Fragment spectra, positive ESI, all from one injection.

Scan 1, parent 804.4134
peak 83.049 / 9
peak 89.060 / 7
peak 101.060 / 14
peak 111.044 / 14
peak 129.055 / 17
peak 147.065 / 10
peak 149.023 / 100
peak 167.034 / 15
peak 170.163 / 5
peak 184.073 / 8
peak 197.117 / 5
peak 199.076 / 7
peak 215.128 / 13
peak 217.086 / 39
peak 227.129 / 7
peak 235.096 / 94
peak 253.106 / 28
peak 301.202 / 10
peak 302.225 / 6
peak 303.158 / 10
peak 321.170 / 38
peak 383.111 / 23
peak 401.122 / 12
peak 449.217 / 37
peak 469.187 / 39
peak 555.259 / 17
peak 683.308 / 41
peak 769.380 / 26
By mass alone: 129.055 C6H9O3+, 101.060 C5H9O2+, 89.060 C4H9O2+, 83.049 C5H7O+. Formula: undetermined. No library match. It comes off at 6.8 min.

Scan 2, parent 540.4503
peak 83.086 / 5 (C6H11+)
peak 85.101 / 16 (C6H13+)
peak 89.060 / 100
peak 93.070 / 6 (C7H9+)
peak 97.101 / 6 (C7H13+)
peak 133.086 / 41
peak 177.112 / 12
peak 256.264 / 5 (C16H34NO+)
peak 285.280 / 6 (C18H37O2+)
peak 327.202 / 8 (C14H31O8+)
peak 523.417 / 12
[M+NH4]+ of C28H58O8; a weak lead is CCCCCCCCCCCCCCOCCOCCOCCOCCOCCOCCOCCO or something close to it. Likely class: Organooxygen compounds. Confidence 0.50. It comes off at 7.3 min.
Structure candidates for C28H58O8 [M+NH4]+, most likely first: CCCCCCCCCCCCCCOCCOCCOCCOCCOCCOCCOCCO 0.50; something else 0.50

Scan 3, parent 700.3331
peak 83.049 / 5 (C5H7O+)
peak 101.060 / 10 (C5H9O2+)
peak 111.044 / 27 (C6H7O2+)
peak 129.055 / 13 (C6H9O3+)
peak 149.023 / 67 (C8H5O3+)
peak 167.034 / 21 (C8H7O4+)
peak 179.107 / 9 (C11H15O2+)
peak 215.128 / 9 (C11H19O4+)
peak 217.086 / 21 (C13H13O3+)
peak 235.097 / 100 (C13H15O4+)
peak 253.107 / 16 (C13H17O5+)
peak 303.159 / 12 (C18H23O4+)
peak 321.170 / 7 (C18H25O5+)
peak 449.217 / 46 (C24H33O8+)
peak 535.290 / 41 (C29H43O9+)
peak 683.306 / 35 (C37H47O12+)
Best ion formula, uncertain: C37H50NO12+. This scan alone may not settle the call. Confidence 0.72. It comes off at 7.1 min.
Structure candidates for C37H46O12 [M+NH4]+, most likely first: CC1(C)COC(=O)CCCCC(=O)OCC(C)(C)COC(=O)c2ccccc2C(=O)OCC(C)(C)COC(=O)c2ccccc2C(=O)OC1 (in silico) 0.10; something else 0.90

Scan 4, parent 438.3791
peak 85.101 / 7 (C6H13+)
peak 89.060 / 100
peak 133.086 / 49
peak 141.167 / 4
peak 177.112 / 10
peak 239.150 / 38 (C10H23O6+)
peak 421.353 / 9 (C23H49O6+)
C23H52NO6+; most likely C23H48O6 as [M+NH4]+. No structure assigned. Likely class: Organooxygen compounds. Confidence 0.88. It comes off at 6.9 min.
Structure candidates for C23H48O6 [M+NH4]+, most likely first: 2-[2-[2-[2-(2-tridecoxyethoxy)ethoxy]ethoxy]ethoxy]ethanol, CCCCCCCCCCCCCOCCOCCOCCOCCOCCO 0.13; CCCCCCCCCCCC(C)OCCOCCOCCOCCOCCO (in silico) 0.08; CCCCCCCC(CCCCC)OCCOCCOCCOCCOCCO 0.03; something else 0.76

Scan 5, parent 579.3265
peak 145.005 / 12 (C5H6O3P+)
peak 152.995 / 27 (C3H6O5P+)
peak 162.979 / 24 (C4H4O5P+)
peak 180.990 / 90 (C4H6O6P+)
peak 188.995 / 5 (C6H6O5P+)
peak 191.010 / 7 (C6H8O5P+)
peak 207.005 / 9 (C6H8O6P+)
peak 216.990 / 16 (C7H6O6P+)
peak 219.006 / 20 (C7H8O6P+)
peak 235.000 / 77 (C7H8O7P+)
peak 237.052 / 10 (C8H14O6P+)
peak 244.985 / 29 (C8H6O7P+)
peak 262.995 / 100 (C8H8O8P+)
peak 319.058 / 16
peak 375.120 / 7
peak 393.133 / 7 (C16H26O9P+)
peak 449.195 / 13 (C20H34O9P+)
C28H52O10P+; most likely C28H51O10P as [M+H]+. No structure assigned. Confidence 0.86. It comes off at 7.4 min.
Structure candidates for C28H51O10P [M+H]+, most likely first: CCCCOC(=O)CC(C(=O)OCCCC)P(=O)(OCCCC)C(CC(=O)OCCCC)C(=O)OCCCC (in silico) 0.18; something else 0.82

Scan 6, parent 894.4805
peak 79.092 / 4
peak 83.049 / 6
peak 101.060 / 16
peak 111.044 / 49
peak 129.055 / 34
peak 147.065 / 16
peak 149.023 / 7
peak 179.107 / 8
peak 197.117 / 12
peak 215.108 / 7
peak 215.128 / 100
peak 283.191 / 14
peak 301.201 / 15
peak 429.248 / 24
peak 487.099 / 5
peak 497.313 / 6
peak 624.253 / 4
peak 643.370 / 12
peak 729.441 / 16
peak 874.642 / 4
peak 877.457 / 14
By mass alone: 129.055 C6H9O3+, 111.044 C6H7O2+, 101.060 C5H9O2+, 83.049 C5H7O+. Formula: undetermined. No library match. It comes off at 7.5 min.

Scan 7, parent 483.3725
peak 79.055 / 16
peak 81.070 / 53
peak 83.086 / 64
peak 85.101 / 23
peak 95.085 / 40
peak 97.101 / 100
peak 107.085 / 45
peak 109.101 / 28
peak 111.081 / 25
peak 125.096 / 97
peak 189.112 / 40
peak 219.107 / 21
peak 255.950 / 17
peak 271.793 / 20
By mass alone: 125.096 C8H13O+, 111.081 C7H11O+, 109.101 C8H13+, 107.085 C8H11+, 97.101 C7H13+, 95.085 C7H11+, 85.101 C6H13+, 83.086 C6H11+, 81.070 C6H9+. Formula: undetermined. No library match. It comes off at 7.8 min.

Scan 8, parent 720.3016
peak 149.023 / 100 (C8H5O3+)
peak 167.033 / 5 (C8H7O4+)
peak 199.075 / 12 (C13H11O2+)
peak 217.086 / 19 (C13H13O3+)
peak 235.097 / 29 (C13H15O4+)
peak 253.107 / 7 (C13H17O5+)
peak 383.111 / 10 (C21H19O7+)
peak 617.202 / 5 (C34H33O11+)
peak 703.275 / 41 (C39H43O12+)
Best ion formula, uncertain: C39H46NO12+. Confidence 0.69. It comes off at 7.6 min.

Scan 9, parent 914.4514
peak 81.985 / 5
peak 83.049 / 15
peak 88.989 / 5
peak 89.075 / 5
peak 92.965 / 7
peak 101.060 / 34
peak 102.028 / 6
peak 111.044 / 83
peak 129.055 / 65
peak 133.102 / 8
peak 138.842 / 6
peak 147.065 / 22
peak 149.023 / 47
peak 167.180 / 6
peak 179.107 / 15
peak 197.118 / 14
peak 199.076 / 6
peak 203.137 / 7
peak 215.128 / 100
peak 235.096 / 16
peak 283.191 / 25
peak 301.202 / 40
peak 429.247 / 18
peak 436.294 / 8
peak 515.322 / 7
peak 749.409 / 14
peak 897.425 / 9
By mass alone: 167.180 C12H23+, 147.065 C6H11O4+, 133.102 C10H13+, 129.055 C6H9O3+, 111.044 C6H7O2+, 101.060 C5H9O2+, 83.049 C5H7O+. Formula: undetermined. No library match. It comes off at 7.5 min.

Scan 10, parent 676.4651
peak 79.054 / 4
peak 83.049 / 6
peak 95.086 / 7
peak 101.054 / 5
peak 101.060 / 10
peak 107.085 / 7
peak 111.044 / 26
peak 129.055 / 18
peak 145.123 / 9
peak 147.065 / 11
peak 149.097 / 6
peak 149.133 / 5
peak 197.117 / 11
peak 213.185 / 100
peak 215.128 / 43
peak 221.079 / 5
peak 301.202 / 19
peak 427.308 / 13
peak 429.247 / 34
By mass alone: 149.133 C11H17+, 149.097 C10H13O+, 129.055 C6H9O3+, 111.044 C6H7O2+, 107.085 C8H11+, 101.060 C5H9O2+, 95.086 C7H11+, 83.049 C5H7O+. Ranked ion formulas (unconfirmed): C35H66NO11+, score 0.31. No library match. It comes off at 7.4 min.

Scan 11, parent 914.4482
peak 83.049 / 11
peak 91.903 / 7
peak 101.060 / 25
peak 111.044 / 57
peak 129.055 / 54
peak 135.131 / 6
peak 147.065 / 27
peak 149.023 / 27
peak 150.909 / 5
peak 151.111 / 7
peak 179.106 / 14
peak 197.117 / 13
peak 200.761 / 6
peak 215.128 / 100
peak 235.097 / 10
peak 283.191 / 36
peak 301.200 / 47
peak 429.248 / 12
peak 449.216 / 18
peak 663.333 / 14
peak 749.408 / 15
By mass alone: 129.055 C6H9O3+, 111.044 C6H7O2+, 101.060 C5H9O2+, 83.049 C5H7O+. Formula: undetermined. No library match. It comes off at 7.6 min.

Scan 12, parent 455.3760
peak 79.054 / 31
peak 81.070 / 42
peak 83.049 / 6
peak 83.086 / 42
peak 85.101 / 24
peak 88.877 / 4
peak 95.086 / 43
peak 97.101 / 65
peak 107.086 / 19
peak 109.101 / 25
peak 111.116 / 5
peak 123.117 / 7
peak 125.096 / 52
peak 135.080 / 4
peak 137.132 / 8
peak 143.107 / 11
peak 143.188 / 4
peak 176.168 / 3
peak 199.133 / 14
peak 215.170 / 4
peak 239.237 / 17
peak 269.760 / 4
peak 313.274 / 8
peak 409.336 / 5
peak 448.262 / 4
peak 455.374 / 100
By mass alone: 143.107 C8H15O2+, 137.132 C10H17+, 135.080 C9H11O+, 125.096 C8H13O+, 123.117 C9H15+, 111.116 C8H15+, 109.101 C8H13+, 107.086 C8H11+, 97.101 C7H13+, 95.086 C7H11+, 85.101 C6H13+, 83.086 C6H11+, 83.049 C5H7O+, 81.070 C6H9+, 79.054 C6H7+. Formula: undetermined. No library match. It comes off at 7.8 min.

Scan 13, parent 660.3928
peak 83.049 / 5 (C5H7O+)
peak 101.060 / 16 (C5H9O2+)
peak 111.044 / 50 (C6H7O2+)
peak 129.055 / 34 (C6H9O3+)
peak 147.065 / 14 (C6H11O4+)
peak 179.107 / 7 (C11H15O2+)
peak 197.117 / 12 (C11H17O3+)
peak 215.128 / 100 (C11H19O4+)
peak 283.191 / 8 (C16H27O4+)
peak 301.201 / 6 (C16H29O5+)
peak 429.250 / 19 (C22H37O8+)
peak 557.295 / 6 (C28H45O11+)
peak 643.369 / 81 (C33H55O12+)
C33H58NO12+; most likely C33H54O12 as [M+NH4]+. No structure assigned. Confidence 0.87. It comes off at 6.8 min.
Structure candidates for C33H54O12 [M+NH4]+, most likely first: CC1(C)COC(=O)CCCCC(=O)OCC(C)(C)COC(=O)CCCCC(=O)OCC(C)(C)COC(=O)CCCCC(=O)OC1 0.50; O=C1CCCCC(=O)OCCCCCOC(=O)CCCCC(=O)OCCCCCOC(=O)CCCCC(=O)OCCCCCO1 (in silico) 0.04; something else 0.46

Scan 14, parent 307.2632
peak 79.054 / 11 (C6H7+)
peak 81.070 / 81 (C6H9+)
peak 91.054 / 10 (C7H7+)
peak 93.070 / 18 (C7H9+)
peak 95.086 / 100 (C7H11+)
peak 97.102 / 7 (C7H13+)
peak 99.080 / 7 (C6H11O+)
peak 105.070 / 6 (C8H9+)
peak 107.086 / 21 (C8H11+)
peak 109.101 / 44 (C8H13+)
peak 119.085 / 6 (C9H11+)
peak 121.101 / 29 (C9H13+)
peak 123.117 / 24 (C9H15+)
peak 131.086 / 13 (C10H11+)
peak 133.101 / 10 (C10H13+)
peak 135.117 / 18 (C10H15+)
peak 137.132 / 11 (C10H17+)
peak 145.101 / 11 (C11H13+)
peak 147.117 / 6 (C11H15+)
peak 149.132 / 10 (C11H17+)
peak 159.117 / 10 (C12H15+)
peak 161.132 / 7 (C12H17+)
peak 173.133 / 13
peak 177.164 / 9 (C13H21+)
peak 187.148 / 8
peak 243.211 / 15 (C18H27+)
peak 261.222 / 12 (C18H29O+)
peak 307.263 / 34 (C20H35O2+ (precursor))
C20H35O2+; most likely C20H34O2 as [M+H]+. No structure assigned. Likely class: Fatty Acyls. Confidence 0.97. It comes off at 7.1 min.

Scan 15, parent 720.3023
peak 87.081 / 5 (C5H11O+)
peak 105.091 / 4 (C5H13O2+)
peak 149.023 / 100 (C8H5O3+)
peak 167.034 / 5 (C8H7O4+)
peak 199.075 / 5 (C13H11O2+)
peak 217.086 / 5 (C13H13O3+)
peak 235.097 / 39 (C13H15O4+)
peak 303.160 / 5 (C18H23O4+)
peak 321.170 / 29 (C18H25O5+)
peak 469.187 / 5 (C26H29O8+)
peak 555.259 / 16 (C31H39O9+)
peak 703.273 / 7 (C39H43O12+)
Best ion formula, uncertain: C39H46NO12+. Confidence 0.57. It comes off at 7.0 min.

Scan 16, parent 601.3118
peak 113.975 / 5
peak 146.065 / 5
peak 179.068 / 14 (C8H12NaO3+)
peak 259.008 / 5
peak 259.035 / 16 (C8H13NaO6P+)
peak 315.097 / 31 (C12H21NaO6P+)
peak 401.835 / 6
peak 499.237 / 22
peak 512.951 / 6
peak 527.238 / 20 (C24H41NaO9P+)
peak 545.246 / 11
peak 601.310 / 100 (C28H51NaO10P+ (precursor))
C28H51NaO10P+; most likely C28H51O10P as [M+Na]+. No structure assigned. This scan alone may not settle the call. Confidence 0.78. It comes off at 7.4 min.

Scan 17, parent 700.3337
peak 83.049 / 8 (C5H7O+)
peak 101.060 / 28 (C5H9O2+)
peak 111.044 / 67 (C6H7O2+)
peak 129.055 / 61 (C6H9O3+)
peak 147.065 / 28 (C6H11O4+)
peak 149.024 / 89 (C8H5O3+)
peak 179.107 / 10 (C11H15O2+)
peak 197.117 / 11 (C11H17O3+)
peak 199.075 / 8 (C13H11O2+)
peak 215.128 / 85 (C11H19O4+)
peak 217.086 / 8 (C13H13O3+)
peak 235.097 / 33 (C13H15O4+)
peak 283.191 / 25 (C16H27O4+)
peak 301.201 / 100 (C16H29O5+)
peak 449.217 / 38 (C24H33O8+)
peak 517.278 / 4 (C29H41O8+)
peak 535.291 / 71 (C29H43O9+)
peak 683.307 / 61 (C37H47O12+)
C37H50NO12+; most likely C37H46O12 as [M+NH4]+. No structure assigned. Confidence 0.73. It comes off at 6.9 min.
Structure candidates for C37H46O12 [M+NH4]+, most likely first: CC1(C)COC(=O)CCCCC(=O)OCC(C)(C)COC(=O)c2ccccc2C(=O)OCC(C)(C)COC(=O)c2ccccc2C(=O)OC1 (in silico) 0.16; something else 0.84

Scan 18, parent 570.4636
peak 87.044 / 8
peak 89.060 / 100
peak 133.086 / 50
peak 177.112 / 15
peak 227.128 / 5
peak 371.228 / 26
By mass alone: 133.086 C6H13O3+, 89.060 C4H9O2+, 87.044 C4H7O2+. Commonly read as 133.086 (polyethylene glycol unit), 89.060 (polyethylene glycol unit), though other structures fit. Formula: undetermined. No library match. It comes off at 6.8 min.

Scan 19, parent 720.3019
peak 149.023 / 100 (C8H5O3+)
peak 167.034 / 6 (C8H7O4+)
peak 199.075 / 13 (C13H11O2+)
peak 217.086 / 39 (C13H13O3+)
peak 235.097 / 23 (C13H15O4+)
peak 253.107 / 18 (C13H17O5+)
peak 383.113 / 29 (C21H19O7+)
peak 401.123 / 10 (C21H21O8+)
peak 469.186 / 28 (C26H29O8+)
peak 555.259 / 37 (C31H39O9+)
peak 703.275 / 22 (C39H43O12+)
Best ion formula, uncertain: C39H46NO12+. Confidence 0.69. It comes off at 7.3 min.

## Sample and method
Organism listed for the study: Homo sapiens
Mass spectrometer: Q Exactive
Run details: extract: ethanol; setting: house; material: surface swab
Data set: Homechem LCMS data
Tags: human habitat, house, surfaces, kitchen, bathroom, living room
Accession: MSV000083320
